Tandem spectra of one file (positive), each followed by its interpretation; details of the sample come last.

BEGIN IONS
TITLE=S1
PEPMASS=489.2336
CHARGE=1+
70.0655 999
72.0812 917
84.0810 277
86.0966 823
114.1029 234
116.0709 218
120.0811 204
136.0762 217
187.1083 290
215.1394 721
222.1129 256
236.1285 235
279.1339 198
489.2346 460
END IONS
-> Best ion formula, uncertain: C22H34N4NaO7+. Another ion of the same compound would help confirm this. Estimated probability 0.72. tR 152 s.
Peaks: 70.0655 = C4H8N+; 72.0812 = C4H10N+; 84.0810 = C5H10N+; 86.0966 = C5H12N+; 114.1029 = C5H12N3+; 116.0709 = C5H10NO2+; 120.0811 = C8H10N+; 136.0762 = C8H10NO+; 187.1083 = C8H15N2O3+; 215.1394 = C10H19N2O3+; 222.1129 = C12H16NO3+; 236.1285 = C13H18NO3+; 279.1339 = C14H19N2O4+; 489.2346 = precursor

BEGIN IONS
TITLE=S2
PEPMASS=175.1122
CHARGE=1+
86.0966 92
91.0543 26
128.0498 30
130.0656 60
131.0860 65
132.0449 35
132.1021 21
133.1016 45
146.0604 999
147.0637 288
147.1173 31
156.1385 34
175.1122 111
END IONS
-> Ion formula C12H15O+; adduct and structure open. Another ion of the same compound would help confirm this. Much of the strong signal is not assigned to this ion. tR 144 s.

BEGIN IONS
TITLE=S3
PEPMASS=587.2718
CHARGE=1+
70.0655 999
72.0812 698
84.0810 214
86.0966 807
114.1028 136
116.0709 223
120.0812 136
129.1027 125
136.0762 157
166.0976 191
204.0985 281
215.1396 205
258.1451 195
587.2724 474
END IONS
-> Small ions: 166.0976 C8H12N3O+, 136.0762 C8H10NO+, 129.1027 C6H13N2O+, 120.0812 C8H10N+, 116.0709 C5H10NO2+, 114.1028 C5H12N3+, 86.0966 C5H12N+, 84.0810 C5H10N+, 72.0812 C4H10N+, 70.0655 C4H8N+. Commonly read as 136.0762 (tyrosine immonium), 86.0966 (leucine or isoleucine immonium), 84.0810 (lysine or pipecolate immonium), though other structures fit. Tentative formulas, best first: C29H39N4O9+ 0.43. tR 155 s.

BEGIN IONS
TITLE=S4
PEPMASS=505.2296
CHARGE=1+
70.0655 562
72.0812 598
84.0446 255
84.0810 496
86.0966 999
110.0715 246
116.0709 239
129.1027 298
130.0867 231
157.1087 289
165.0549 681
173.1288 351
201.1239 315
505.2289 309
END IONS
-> Small ions: 173.1288 C8H17N2O2+, 157.1087 C6H13N4O+, 130.0867 C6H12NO2+, 129.1027 C6H13N2O+, 116.0709 C5H10NO2+, 110.0715 C5H8N3+, 86.0966 C5H12N+, 84.0810 C5H10N+, 84.0446 C4H6NO+, 72.0812 C4H10N+, 70.0655 C4H8N+. Commonly read as 110.0715 (histidine immonium), 86.0966 (leucine or isoleucine immonium), 84.0810 (lysine or pipecolate immonium), though other structures fit. Tentative formulas, best first: C24H33N4O8+ 0.22. tR 129 s.

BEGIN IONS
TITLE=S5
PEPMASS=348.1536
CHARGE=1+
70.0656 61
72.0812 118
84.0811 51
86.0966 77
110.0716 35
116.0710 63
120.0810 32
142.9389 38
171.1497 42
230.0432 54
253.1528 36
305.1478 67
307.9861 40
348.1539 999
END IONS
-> Best ion formula, uncertain: C15H23N3NaO5+. Another ion of the same compound would help confirm this. Estimated probability 0.86. tR 114 s.
Peaks: 70.0656 = C4H8N+; 72.0812 = C4H10N+; 84.0811 = C5H10N+; 86.0966 = C5H12N+; 110.0716 = C5H8N3+; 116.0710 = C5H10NO2+; 120.0810 = C8H10N+; 171.1497 = C9H19N2O+; 230.0432 = C10H9NNaO4+; 305.1478 = C14H22N2NaO4+ (HNCO lost); 348.1539 = precursor

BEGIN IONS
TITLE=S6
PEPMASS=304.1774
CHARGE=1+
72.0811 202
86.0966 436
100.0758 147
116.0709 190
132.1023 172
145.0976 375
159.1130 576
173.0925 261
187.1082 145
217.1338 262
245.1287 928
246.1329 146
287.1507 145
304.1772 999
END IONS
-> Best ion formula, uncertain: C15H22N5O2+. Estimated probability 0.74. tR 52 s.
Peaks: 72.0811 = C4H10N+; 86.0966 = C5H12N+; 100.0758 = C5H10NO+; 116.0709 = C5H10NO2+; 132.1023 = C6H14NO2+; 145.0976 = C6H13N2O2+; 159.1130 = C7H15N2O2+; 217.1338 = C13H17N2O+ (C2H5N3O lost); 245.1287 = C14H17N2O2+ (CH5N3 lost); 287.1507 = C15H19N4O2+ (NH3 lost); 304.1772 = precursor
Possible structures for C15H21N5O2 [M+H]+ (probability): N=C(N)NCCCC1NC(=O)C(Cc2ccccc2)NC1=O: 17%; none of these: 83%

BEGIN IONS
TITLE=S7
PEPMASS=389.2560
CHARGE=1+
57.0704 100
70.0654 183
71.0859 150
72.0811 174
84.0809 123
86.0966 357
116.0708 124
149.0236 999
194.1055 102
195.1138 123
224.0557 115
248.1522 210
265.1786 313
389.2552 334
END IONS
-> Tentative formulas, best first: C21H33N4O3+ 0.54. If right, neutral C21H32N4O3, [M+H]+. Under C21H33N4O3+: main product ions: 195.1138 C10H15N2O2+, 149.0236 C8H5O3+, 116.0708 C5H10NO2+, 86.0966 C5H12N+, 84.0809 C5H10N+, 72.0811 C4H10N+, 71.0859 C5H11+, 70.0654 C4H8N+, 57.0704 C4H9+. tR 147 s.

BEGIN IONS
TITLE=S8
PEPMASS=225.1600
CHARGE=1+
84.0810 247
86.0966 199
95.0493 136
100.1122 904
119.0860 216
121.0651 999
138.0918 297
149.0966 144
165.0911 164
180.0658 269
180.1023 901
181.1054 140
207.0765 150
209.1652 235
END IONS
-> C12H21N2O2+; most likely C12H17NO2 as [M+NH4]+. No structure assigned. Estimated probability 0.70. tR 113 s.
Peaks: 84.0810 = C5H10N+; 86.0966 = C5H12N+; 95.0493 = C6H7O+; 100.1122 = C6H14N+; 119.0860 = C9H11+; 121.0651 = C8H9O+; 138.0918 = C8H12NO+ (C4H9NO lost); 149.0966 = C10H13O+ (C2H8N2O lost); 165.0911 = C10H13O2+ (C2H8N2 lost); 180.1023 = C10H14NO2+ (C2H7N lost)
Possible structures for C12H17NO2 [M+NH4]+ (probability): C4 0 N-Acyl Tyramine, CCCC(=O)NCCc1ccc(O)cc1: 25%; none of these: 75%

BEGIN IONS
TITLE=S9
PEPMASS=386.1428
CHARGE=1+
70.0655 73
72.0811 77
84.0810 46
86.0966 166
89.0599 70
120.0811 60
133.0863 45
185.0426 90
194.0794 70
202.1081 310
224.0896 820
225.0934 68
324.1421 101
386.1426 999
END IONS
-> C15H25NNaO9+; most likely C15H25NO9 as [M+Na]+. No structure assigned. Estimated probability 0.88. tR 144 s.
Peaks: 70.0655 = C4H8N+; 72.0811 = C4H10N+; 84.0810 = C5H10N+; 86.0966 = C5H12N+; 89.0599 = C4H9O2+; 120.0811 = C8H10N+; 133.0863 = C6H13O3+; 185.0426 = C6H10NaO5+; 194.0794 = C8H13NNaO3+; 202.1081 = C9H16NO4+; 224.0896 = C9H15NNaO4+; 324.1421 = C14H23NNaO6+ (CH2O3 lost); 386.1426 = precursor

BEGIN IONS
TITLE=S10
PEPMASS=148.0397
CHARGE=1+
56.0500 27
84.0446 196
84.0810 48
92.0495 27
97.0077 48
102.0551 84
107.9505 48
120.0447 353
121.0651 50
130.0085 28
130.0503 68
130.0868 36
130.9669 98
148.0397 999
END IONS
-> Best ion formula, uncertain: C8H6NO2+. The call may need more than this one scan. tR 95 s.

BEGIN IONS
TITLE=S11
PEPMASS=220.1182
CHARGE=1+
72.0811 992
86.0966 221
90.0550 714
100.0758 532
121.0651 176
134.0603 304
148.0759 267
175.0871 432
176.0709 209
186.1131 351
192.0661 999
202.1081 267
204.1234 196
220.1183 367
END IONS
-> C9H18NO5+; most likely C9H17NO5 as [M+H]+. No structure assigned. Estimated probability 0.99. tR 58 s.
Peaks: 72.0811 = C4H10N+; 86.0966 = C5H12N+; 90.0550 = C3H8NO2+; 100.0758 = C5H10NO+; 121.0651 = C8H9O+ (CH9NO4 lost); 134.0603 = C8H8NO+ (CH10O4 lost); 148.0759 = C9H10NO+ (H8O4 lost); 202.1081 = C9H16NO4+ (H2O lost); 220.1183 = precursor
Possible structures for C9H17NO5 [M+H]+ (probability): pantothenic acid, CC(C)(CO)C(O)C(=O)NCCC(=O)O: 48%; Hyacinthacine c4, CC1C(O)C(O)C2C(O)C(O)C(CO)N12: 7%; 2-[(2,4-dihydroxy-3,3-dimethylbutanoyl)amino]propanoic acid, CC(NC(=O)C(O)C(C)(C)CO)C(=O)O: 5%; CC(C)C(NC(=O)C(O)C(C)O)C(=O)O (in silico): 4%; CC(C)C(NC(=O)CC(O)CO)C(=O)O (in silico): 3%; none of these: 33%

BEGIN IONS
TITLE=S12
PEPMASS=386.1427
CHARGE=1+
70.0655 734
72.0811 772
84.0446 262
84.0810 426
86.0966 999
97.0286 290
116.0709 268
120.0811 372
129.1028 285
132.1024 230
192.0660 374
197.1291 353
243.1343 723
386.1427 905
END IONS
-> Best ion formula, uncertain: C15H25NNaO9+. Another ion of the same compound would help confirm this. Estimated probability 0.88. tR 120 s.
Peaks: 70.0655 = C4H8N+; 72.0811 = C4H10N+; 84.0446 = C4H6NO+; 84.0810 = C5H10N+; 86.0966 = C5H12N+; 97.0286 = C5H5O2+; 116.0709 = C5H10NO2+; 120.0811 = C8H10N+; 132.1024 = C6H14NO2+; 192.0660 = C10H10NO3+; 386.1427 = precursor

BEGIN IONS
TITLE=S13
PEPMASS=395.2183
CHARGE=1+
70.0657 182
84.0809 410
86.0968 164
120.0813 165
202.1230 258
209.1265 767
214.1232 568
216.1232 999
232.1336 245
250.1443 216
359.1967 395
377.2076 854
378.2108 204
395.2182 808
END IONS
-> C20H31N2O6+; most likely C20H30N2O6 as [M+H]+. No structure assigned. Estimated probability 0.79. tR 46 s.
Peaks: 70.0657 = C4H8N+; 84.0809 = C5H10N+; 86.0968 = C5H12N+; 120.0813 = C8H10N+; 202.1230 = C13H16NO+; 214.1232 = C14H16NO+; 216.1232 = C10H18NO4+; 232.1336 = C14H18NO2+; 250.1443 = C14H20NO3+; 359.1967 = C20H27N2O4+ (2 H2O lost); 377.2076 = C20H29N2O5+ (H2O lost); 395.2182 = precursor

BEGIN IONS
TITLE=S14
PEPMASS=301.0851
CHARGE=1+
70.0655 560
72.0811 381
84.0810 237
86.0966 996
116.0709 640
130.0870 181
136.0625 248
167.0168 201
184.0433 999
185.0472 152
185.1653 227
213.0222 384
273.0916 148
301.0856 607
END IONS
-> Best ion formula, uncertain: C12H17N2O5S+. Estimated probability 0.90. tR 63 s.
Peaks: 70.0655 = C4H8N+; 72.0811 = C4H10N+; 84.0810 = C5H10N+; 86.0966 = C5H12N+; 116.0709 = C5H10NO2+; 130.0870 = C6H12NO2+; 136.0625 = C7H8N2O+•; 167.0168 = C8H7O2S+; 184.0433 = C8H10NO2S+; 213.0222 = C9H9O4S+ (C3H8N2O lost); 273.0916 = C11H17N2O4S+ (CO lost); 301.0856 = precursor

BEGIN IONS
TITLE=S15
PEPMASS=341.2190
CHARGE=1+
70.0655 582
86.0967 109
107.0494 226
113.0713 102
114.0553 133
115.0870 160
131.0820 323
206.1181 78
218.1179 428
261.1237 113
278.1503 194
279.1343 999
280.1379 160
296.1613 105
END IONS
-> Neutral losses: C2H7N to 296.1613. Small ions: 131.0820 C5H11N2O2+, 115.0870 C5H11N2O+, 114.0553 C5H8NO2+, 113.0713 C5H9N2O+, 107.0494 C7H7O+, 86.0967 C5H12N+, 70.0655 C4H8N+. Commonly read as 70.0655 (proline immonium), though other structures fit. Tentative formulas, best first: C16H29N4O4+ 0.23. tR 77 s.

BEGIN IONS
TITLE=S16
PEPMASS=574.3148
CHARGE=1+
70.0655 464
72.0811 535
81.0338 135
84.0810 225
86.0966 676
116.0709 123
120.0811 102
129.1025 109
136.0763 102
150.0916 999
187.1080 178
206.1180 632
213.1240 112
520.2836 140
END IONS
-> Neutral losses: 3 H2O to 520.2836. Small ions: 150.0916 C9H12NO+, 136.0763 C8H10NO+, 129.1025 C6H13N2O+, 120.0811 C8H10N+, 116.0709 C5H10NO2+, 86.0966 C5H12N+, 84.0810 C5H10N+, 81.0338 C5H5O+, 72.0811 C4H10N+, 70.0655 C4H8N+. Commonly read as 86.0966 (leucine or isoleucine immonium), 84.0810 (lysine or pipecolate immonium), 70.0655 (proline immonium), though other structures fit. tR 158 s.

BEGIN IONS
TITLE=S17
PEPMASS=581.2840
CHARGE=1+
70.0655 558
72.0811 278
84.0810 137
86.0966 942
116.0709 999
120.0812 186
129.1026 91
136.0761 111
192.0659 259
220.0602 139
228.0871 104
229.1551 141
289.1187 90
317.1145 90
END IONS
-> Small ions: 136.0761 C8H10NO+, 129.1026 C6H13N2O+, 120.0812 C8H10N+, 116.0709 C5H10NO2+, 86.0966 C5H12N+, 84.0810 C5H10N+, 72.0811 C4H10N+, 70.0655 C4H8N+. Commonly read as 120.0812 (phenylalanine immonium), 86.0966 (leucine or isoleucine immonium), 70.0655 (proline immonium), though other structures fit. tR 153 s.

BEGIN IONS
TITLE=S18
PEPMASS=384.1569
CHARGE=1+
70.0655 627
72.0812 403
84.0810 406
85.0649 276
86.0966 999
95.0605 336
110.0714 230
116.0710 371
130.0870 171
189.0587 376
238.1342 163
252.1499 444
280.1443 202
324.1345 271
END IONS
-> Small ions: 130.0870 C6H12NO2+, 116.0710 C5H10NO2+, 110.0714 C5H8N3+, 95.0605 C5H7N2+, 86.0966 C5H12N+, 85.0649 C5H9O+, 84.0810 C5H10N+, 72.0812 C4H10N+, 70.0655 C4H8N+. Commonly read as 110.0714 (histidine immonium), 86.0966 (leucine or isoleucine immonium), 84.0810 (lysine or pipecolate immonium), though other structures fit. Tentative formulas, best first: C20H22N3O5+ 0.11. tR 132 s.

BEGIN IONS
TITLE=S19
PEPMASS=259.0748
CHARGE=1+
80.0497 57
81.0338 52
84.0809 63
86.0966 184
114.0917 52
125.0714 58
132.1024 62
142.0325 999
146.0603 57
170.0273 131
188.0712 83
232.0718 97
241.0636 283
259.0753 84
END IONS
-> C10H15N2O4S+; most likely C10H14N2O4S as [M+H]+. No structure assigned. Estimated probability 0.79. tR 83 s.
Peaks: 80.0497 = C5H6N+; 81.0338 = C5H5O+; 84.0809 = C5H10N+; 86.0966 = C5H12N+; 114.0917 = C6H12NO+; 125.0714 = C6H9N2O+; 142.0325 = C6H8NOS+; 146.0603 = C9H8NO+; 170.0273 = C7H8NO2S+ (C3H7NO2 lost); 259.0753 = precursor

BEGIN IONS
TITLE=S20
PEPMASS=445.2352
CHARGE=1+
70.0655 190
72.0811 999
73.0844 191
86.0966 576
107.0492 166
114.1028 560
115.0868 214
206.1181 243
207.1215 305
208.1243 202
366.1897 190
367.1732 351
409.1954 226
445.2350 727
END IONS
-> Small ions: 115.0868 C5H11N2O+, 114.1028 C5H12N3+, 107.0492 C7H7O+, 86.0966 C5H12N+, 72.0811 C4H10N+, 70.0655 C4H8N+. Commonly read as 86.0966 (leucine or isoleucine immonium), 70.0655 (proline immonium), though other structures fit. tR 157 s.

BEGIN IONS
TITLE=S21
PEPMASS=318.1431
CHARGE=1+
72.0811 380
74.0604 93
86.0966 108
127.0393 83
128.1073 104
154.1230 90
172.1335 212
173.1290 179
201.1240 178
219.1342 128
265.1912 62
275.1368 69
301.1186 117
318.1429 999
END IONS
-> Best ion formula, uncertain: C14H21N3NaO4+. Estimated probability 0.51. tR 77 s.
Peaks: 72.0811 = C4H10N+; 74.0604 = C3H8NO+; 86.0966 = C5H12N+; 127.0393 = C6H7O3+; 128.1073 = C7H14NO+; 154.1230 = C9H16NO+; 172.1335 = C9H18NO2+; 173.1290 = C8H17N2O2+; 201.1240 = C9H17N2O3+; 219.1342 = C9H19N2O4+ (C5H2NNa lost); 275.1368 = C13H20N2NaO3+ (HNCO lost); 318.1429 = precursor

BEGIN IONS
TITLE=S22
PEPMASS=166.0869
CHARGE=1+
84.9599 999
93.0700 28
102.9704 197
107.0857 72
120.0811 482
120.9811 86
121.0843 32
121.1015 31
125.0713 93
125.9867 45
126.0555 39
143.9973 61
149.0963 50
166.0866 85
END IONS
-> Ion formula C9H12NO2+; adduct and structure open. May be an in-source fragment. Much of the strong signal is not assigned to this ion. tR 129 s.

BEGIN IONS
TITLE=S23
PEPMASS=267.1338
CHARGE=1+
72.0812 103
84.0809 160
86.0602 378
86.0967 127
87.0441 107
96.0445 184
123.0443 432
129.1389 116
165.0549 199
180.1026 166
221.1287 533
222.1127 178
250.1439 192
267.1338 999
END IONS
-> Best ion formula, uncertain: C13H19N2O4+. Estimated probability 0.55. tR 106 s.
Peaks: 72.0812 = C4H10N+; 84.0809 = C5H10N+; 86.0602 = C4H8NO+; 86.0967 = C5H12N+; 87.0441 = C4H7O2+; 96.0445 = C5H6NO+; 123.0443 = C7H7O2+; 165.0549 = C9H9O3+; 180.1026 = C10H14NO2+ (C3H5NO2 lost); 221.1287 = C12H17N2O2+ (CH2O2 lost); 222.1127 = C12H16NO3+ (CH3NO lost); 267.1338 = precursor

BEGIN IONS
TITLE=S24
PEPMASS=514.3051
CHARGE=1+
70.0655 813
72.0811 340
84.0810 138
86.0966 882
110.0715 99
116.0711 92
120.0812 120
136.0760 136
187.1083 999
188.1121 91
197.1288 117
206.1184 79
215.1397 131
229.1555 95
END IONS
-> Small ions: 136.0760 C8H10NO+, 120.0812 C8H10N+, 116.0711 C5H10NO2+, 110.0715 C5H8N3+, 86.0966 C5H12N+, 84.0810 C5H10N+, 72.0811 C4H10N+, 70.0655 C4H8N+. Commonly read as 86.0966 (leucine or isoleucine immonium), 70.0655 (proline immonium), though other structures fit. tR 156 s.

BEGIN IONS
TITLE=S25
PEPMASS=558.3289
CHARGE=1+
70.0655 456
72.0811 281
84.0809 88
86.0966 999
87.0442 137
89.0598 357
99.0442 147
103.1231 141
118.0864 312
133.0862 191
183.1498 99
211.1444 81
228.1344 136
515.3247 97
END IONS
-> Best ion formula, uncertain: C29H44N5O6+. Estimated probability 0.80. tR 157 s.
Peaks: 70.0655 = C4H8N+; 72.0811 = C4H10N+; 84.0809 = C5H10N+; 86.0966 = C5H12N+; 87.0442 = C4H7O2+; 99.0442 = C5H7O2+; 103.1231 = C5H15N2+; 118.0864 = C5H12NO2+; 183.1498 = C10H19N2O+; 211.1444 = C11H19N2O2+; 228.1344 = C10H18N3O3+; 515.3247 = C28H43N4O5+ (HNCO lost)

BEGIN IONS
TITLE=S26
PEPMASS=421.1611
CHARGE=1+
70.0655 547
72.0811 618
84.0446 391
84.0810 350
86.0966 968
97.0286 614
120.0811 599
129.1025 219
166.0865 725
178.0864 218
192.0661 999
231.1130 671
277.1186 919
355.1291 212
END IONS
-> Best ion formula, uncertain: C20H25N2O8+. Estimated probability 0.54. tR 134 s.
Peaks: 70.0655 = C4H8N+; 72.0811 = C4H10N+; 84.0446 = C4H6NO+; 84.0810 = C5H10N+; 86.0966 = C5H12N+; 97.0286 = C5H5O2+; 120.0811 = C8H10N+; 129.1025 = C6H13N2O+; 166.0865 = C9H12NO2+; 178.0864 = C10H12NO2+; 192.0661 = C10H10NO3+; 231.1130 = C13H15N2O2+; 277.1186 = C14H17N2O4+; 355.1291 = C19H19N2O5+ (CH6O3 lost)

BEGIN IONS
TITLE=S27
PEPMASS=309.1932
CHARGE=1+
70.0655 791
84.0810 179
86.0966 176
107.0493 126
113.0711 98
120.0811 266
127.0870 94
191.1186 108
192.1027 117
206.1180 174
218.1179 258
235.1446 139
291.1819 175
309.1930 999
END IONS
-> Neutral losses: H2O to 291.1819. Tentative formulas, best first: C15H25N4O3+ 0.87. If right, neutral C15H24N4O3, [M+H]+. Under C15H25N4O3+: main product ions: 291.1819 C15H23N4O2+, 235.1446 C13H19N2O2+, 218.1179 C13H16NO2+, 206.1180 C12H16NO2+, 192.1027 C11H14NO2+, 191.1186 C11H15N2O+, 127.0870 C6H11N2O+, 120.0811 C8H10N+, 113.0711 C5H9N2O+, 107.0493 C7H7O+, 86.0966 C5H12N+, 84.0810 C5H10N+, 70.0655 C4H8N+. tR 63 s.

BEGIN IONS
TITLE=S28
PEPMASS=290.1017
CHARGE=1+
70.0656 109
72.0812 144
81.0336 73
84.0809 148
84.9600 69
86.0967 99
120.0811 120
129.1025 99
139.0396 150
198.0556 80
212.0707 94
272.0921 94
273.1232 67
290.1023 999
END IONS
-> Best ion formula, uncertain: C15H16NO5+. This scan alone may not settle the call. Estimated probability 0.70. tR 96 s.
Peaks: 70.0656 = C4H8N+; 72.0812 = C4H10N+; 81.0336 = C5H5O+; 84.0809 = C5H10N+; 120.0811 = C8H10N+; 139.0396 = C7H7O3+; 198.0556 = C12H8NO2+ (C3H8O3 lost); 212.0707 = C13H10NO2+ (C2H6O3 lost); 272.0921 = C15H14NO4+ (H2O lost); 290.1023 = precursor

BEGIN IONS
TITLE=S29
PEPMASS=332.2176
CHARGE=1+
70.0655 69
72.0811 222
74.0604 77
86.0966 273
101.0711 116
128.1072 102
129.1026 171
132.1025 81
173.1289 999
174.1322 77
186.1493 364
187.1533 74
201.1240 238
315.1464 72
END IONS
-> C15H30N3O5+; most likely C15H29N3O5 as [M+H]+. No structure assigned. Estimated probability 0.96. tR 118 s.
Peaks: 70.0655 = C4H8N+; 72.0811 = C4H10N+; 74.0604 = C3H8NO+; 86.0966 = C5H12N+; 101.0711 = C4H9N2O+; 128.1072 = C7H14NO+; 129.1026 = C6H13N2O+; 132.1025 = C6H14NO2+; 173.1289 = C8H17N2O2+; 186.1493 = C10H20NO2+; 201.1240 = C9H17N2O3+
Possible structures for C15H29N3O5 [M+H]+ (probability): Thr-Val-Ile, CCC(C)C(NC(=O)C(NC(=O)C(N)C(C)O)C(C)C)C(=O)O: 22%; Thr-Val-Leu, CC(C)CC(NC(=O)C(NC(=O)C(N)C(C)O)C(C)C)C(=O)O: 12%; none of these: 66%

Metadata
Sample origin: Homo sapiens
Instrument: Q Exactive
Preparation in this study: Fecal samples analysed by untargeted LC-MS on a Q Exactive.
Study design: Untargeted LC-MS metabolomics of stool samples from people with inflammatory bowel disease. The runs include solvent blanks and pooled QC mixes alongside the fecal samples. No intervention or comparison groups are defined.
Clinical group: inflammatory bowel disease
Material: feces
Title: IBD Stool Samples Metabolomics
Keywords: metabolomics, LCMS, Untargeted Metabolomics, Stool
